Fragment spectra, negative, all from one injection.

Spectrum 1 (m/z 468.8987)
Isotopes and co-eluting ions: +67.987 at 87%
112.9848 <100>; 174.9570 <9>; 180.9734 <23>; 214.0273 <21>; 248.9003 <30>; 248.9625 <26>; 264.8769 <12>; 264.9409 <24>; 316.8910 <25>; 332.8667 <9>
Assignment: Reads as inorganic or metal-containing ion. Confidence 0.80. Observed at 21.7 min. Energy setting: 25.

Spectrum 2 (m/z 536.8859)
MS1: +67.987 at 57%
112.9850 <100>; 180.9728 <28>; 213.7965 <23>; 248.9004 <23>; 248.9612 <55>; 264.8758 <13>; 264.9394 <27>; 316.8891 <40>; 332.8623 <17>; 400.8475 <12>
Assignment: Reads as inorganic or metal-containing ion. Confidence 0.80. Observed at 21.7 min. Energy setting: 25.

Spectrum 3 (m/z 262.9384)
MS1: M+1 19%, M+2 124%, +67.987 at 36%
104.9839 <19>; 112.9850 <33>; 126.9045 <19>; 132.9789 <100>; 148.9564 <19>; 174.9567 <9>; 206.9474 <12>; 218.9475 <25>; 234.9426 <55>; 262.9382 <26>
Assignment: Reads as inorganic or metal-containing ion. Confidence 0.80. Observed at 21.7 min. Energy setting: 25.

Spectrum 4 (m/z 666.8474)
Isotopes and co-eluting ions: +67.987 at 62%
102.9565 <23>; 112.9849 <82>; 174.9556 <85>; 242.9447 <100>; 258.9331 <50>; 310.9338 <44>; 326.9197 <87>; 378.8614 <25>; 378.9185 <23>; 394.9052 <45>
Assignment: Reads as inorganic or metal-containing ion. Confidence 0.80. Observed at 21.7 min. Energy setting: 25.

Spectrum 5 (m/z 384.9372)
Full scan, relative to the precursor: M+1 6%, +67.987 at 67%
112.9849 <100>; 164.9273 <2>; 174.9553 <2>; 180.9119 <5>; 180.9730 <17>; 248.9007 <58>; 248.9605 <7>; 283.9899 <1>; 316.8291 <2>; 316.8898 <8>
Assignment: Reads as inorganic or metal-containing ion. Confidence 0.80. Observed at 21.7 min. Energy setting: 25.

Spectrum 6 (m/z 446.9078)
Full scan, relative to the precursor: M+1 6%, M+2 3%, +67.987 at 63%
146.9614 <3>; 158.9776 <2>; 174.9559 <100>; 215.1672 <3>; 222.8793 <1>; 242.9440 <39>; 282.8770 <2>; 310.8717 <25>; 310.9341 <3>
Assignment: Reads as inorganic or metal-containing ion. Confidence 0.80. Observed at 21.7 min. Energy setting: 25.

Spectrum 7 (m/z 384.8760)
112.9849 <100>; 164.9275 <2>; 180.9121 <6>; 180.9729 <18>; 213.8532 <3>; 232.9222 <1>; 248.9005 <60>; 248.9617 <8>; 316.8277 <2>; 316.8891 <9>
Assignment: Reads as inorganic or metal-containing ion. Confidence 0.80. The spectrum may be mixed. Observed at 21.7 min. Energy setting: 25.

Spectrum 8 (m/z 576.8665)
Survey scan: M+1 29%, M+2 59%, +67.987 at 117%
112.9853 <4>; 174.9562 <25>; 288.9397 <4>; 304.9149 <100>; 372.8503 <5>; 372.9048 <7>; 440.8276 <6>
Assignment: Reads as inorganic or metal-containing ion. Confidence 0.80. Observed at 21.7 min. Energy setting: 25.

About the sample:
Species: Homo sapiens
Mass spectrometer: ABI Sciex 6600 TripleTOF
Sample metadata: strain: PLC/PRF/5 (PLC) hepatocellular carcinoma cell line; material: Cultured cells; genotype: circLARP2 knockout; chromatography: HILIC; ACQUITY UPLC BEH Amide (100 x 2.1mm,1.7um)
Data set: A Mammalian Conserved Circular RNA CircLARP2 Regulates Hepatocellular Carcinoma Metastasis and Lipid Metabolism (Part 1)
